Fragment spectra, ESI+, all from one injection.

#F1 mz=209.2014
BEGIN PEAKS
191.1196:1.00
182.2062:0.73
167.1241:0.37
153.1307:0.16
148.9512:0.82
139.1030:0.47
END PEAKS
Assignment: Tentative composition C13H25N2+. A better scan would help confirm this. Much of the strong signal is not assigned to this ion. tR 1895 s.

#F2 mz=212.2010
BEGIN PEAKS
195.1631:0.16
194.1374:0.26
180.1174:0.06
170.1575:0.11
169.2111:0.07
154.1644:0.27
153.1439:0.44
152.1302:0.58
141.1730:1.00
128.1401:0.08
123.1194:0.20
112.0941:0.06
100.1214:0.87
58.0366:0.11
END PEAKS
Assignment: Tentative composition C13H26NO+. Much of the strong signal is not assigned to this ion. tR 1909 s.

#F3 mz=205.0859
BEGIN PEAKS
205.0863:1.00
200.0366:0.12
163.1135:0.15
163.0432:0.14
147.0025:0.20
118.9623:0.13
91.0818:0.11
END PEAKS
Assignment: Tentative composition C12H13O3+. A better scan would help confirm this. tR 1911 s.

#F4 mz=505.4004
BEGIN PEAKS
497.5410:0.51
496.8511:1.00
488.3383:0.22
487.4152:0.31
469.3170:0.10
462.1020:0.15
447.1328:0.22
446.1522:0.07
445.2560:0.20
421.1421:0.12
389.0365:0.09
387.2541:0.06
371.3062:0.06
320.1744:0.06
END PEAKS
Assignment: Tentative composition C30H53N2O4+. A better scan would help confirm this. Much of the strong signal is not assigned to this ion. tR 1927 s.

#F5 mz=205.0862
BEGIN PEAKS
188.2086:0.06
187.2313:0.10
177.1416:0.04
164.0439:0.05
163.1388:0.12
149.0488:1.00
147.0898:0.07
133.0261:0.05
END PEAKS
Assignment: Tentative composition C12H13O3+. A better scan would help confirm this. Much of the strong signal is not assigned to this ion. tR 1934 s.

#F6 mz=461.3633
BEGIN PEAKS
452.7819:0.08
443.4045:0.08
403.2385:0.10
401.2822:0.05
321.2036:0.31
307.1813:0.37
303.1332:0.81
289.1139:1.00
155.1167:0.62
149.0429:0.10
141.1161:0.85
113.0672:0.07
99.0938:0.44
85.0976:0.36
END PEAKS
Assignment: Tentative composition C29H49O4+. This ion alone may not settle the call. Much of the strong signal is not assigned to this ion. tR 1946 s.

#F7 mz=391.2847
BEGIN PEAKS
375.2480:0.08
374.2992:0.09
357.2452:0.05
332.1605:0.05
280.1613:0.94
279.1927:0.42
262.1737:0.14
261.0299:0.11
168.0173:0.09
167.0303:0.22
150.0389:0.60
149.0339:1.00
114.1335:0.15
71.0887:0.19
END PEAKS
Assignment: Tentative composition C24H39O4+. Much of the strong signal is not assigned to this ion. tR 1947 s.

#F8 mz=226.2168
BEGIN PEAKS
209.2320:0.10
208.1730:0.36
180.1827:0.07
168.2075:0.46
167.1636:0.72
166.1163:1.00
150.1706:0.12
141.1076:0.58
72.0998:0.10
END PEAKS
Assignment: Tentative composition C14H28NO+. A better scan would help confirm this. Much of the strong signal is not assigned to this ion. tR 1953 s.

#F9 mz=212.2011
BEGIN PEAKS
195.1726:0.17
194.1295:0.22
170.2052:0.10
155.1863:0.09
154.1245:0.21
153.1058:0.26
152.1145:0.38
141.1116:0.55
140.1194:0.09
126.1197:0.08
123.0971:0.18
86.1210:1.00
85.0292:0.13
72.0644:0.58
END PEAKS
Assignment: Tentative composition C13H26NO+. Much of the strong signal is not assigned to this ion. tR 1954 s.

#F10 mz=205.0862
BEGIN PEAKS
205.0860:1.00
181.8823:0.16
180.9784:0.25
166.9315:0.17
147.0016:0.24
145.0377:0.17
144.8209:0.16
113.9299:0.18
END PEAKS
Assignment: Tentative composition C12H13O3+. tR 1956 s.

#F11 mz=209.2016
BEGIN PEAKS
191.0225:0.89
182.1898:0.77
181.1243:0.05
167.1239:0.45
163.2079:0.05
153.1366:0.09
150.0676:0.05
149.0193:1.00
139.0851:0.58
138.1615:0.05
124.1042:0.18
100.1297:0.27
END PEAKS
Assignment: Likely siloxane background ion. A better scan would help confirm this. tR 1963 s.

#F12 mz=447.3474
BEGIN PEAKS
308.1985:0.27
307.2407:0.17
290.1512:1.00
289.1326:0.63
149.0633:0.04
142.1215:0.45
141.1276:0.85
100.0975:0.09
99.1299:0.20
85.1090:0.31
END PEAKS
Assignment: Tentative composition C28H47O4+. tR 1972 s.

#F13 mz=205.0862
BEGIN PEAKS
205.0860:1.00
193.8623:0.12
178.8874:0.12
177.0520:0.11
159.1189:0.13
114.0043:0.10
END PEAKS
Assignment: Tentative composition C12H13O3+. tR 1978 s.

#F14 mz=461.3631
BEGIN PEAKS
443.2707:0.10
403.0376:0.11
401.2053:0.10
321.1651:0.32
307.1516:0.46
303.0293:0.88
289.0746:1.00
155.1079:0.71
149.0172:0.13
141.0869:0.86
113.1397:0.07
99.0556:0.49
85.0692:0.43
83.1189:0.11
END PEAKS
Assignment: Tentative composition C29H49O4+. This ion alone may not settle the call. Much of the strong signal is not assigned to this ion. tR 1980 s.

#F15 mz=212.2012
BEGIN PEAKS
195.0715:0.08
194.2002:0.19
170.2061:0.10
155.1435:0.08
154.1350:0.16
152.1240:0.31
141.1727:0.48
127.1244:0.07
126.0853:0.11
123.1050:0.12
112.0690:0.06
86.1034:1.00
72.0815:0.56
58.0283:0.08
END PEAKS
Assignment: Tentative composition C13H26NO+. Much of the strong signal is not assigned to this ion. tR 1988 s.

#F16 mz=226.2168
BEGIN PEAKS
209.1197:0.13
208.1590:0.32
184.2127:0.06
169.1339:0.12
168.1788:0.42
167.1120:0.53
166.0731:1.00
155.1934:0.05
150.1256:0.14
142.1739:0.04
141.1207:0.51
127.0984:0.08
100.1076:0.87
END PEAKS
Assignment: Unassigned. tR 2009 s.

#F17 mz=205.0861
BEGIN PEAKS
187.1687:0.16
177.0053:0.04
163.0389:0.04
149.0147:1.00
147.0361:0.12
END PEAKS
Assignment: Tentative composition C12H13O3+. A better scan would help confirm this. Much of the strong signal is not assigned to this ion. tR 2024 s.

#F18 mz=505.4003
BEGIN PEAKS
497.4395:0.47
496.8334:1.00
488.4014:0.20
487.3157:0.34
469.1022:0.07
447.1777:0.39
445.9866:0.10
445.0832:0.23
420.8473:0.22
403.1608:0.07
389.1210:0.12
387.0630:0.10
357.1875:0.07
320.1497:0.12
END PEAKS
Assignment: Tentative composition C30H53N2O4+. A better scan would help confirm this. Much of the strong signal is not assigned to this ion. tR 2028 s.

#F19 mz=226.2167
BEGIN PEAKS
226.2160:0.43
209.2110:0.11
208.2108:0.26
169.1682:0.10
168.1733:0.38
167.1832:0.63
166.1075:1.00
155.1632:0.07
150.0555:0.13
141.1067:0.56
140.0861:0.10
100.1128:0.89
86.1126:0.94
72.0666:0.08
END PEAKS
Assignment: Fragments with one fitting formula: 100.1128 C6H14N+. tR 2032 s.

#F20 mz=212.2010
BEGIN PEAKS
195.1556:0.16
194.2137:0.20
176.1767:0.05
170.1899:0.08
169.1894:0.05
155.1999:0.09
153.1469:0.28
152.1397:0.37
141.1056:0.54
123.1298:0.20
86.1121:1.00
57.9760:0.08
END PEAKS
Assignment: Tentative composition C13H26NO+. A better scan would help confirm this. Much of the strong signal is not assigned to this ion. tR 2033 s.

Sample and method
Sample origin: Homo sapiens
Instrument: LTQ Velos ETD
Preparation in this study: Modified Folch (MPLEx) extraction of 200 µL CSF; lipids reconstituted in methanol, CSH C18 UPLC, Velos-ETD Orbitrap, positive mode, HCD and CID fragmentation.
Material: cerebrospinal fluid
Clinical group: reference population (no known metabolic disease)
Method: lipidomics LC-MS/MS positive mode
Title: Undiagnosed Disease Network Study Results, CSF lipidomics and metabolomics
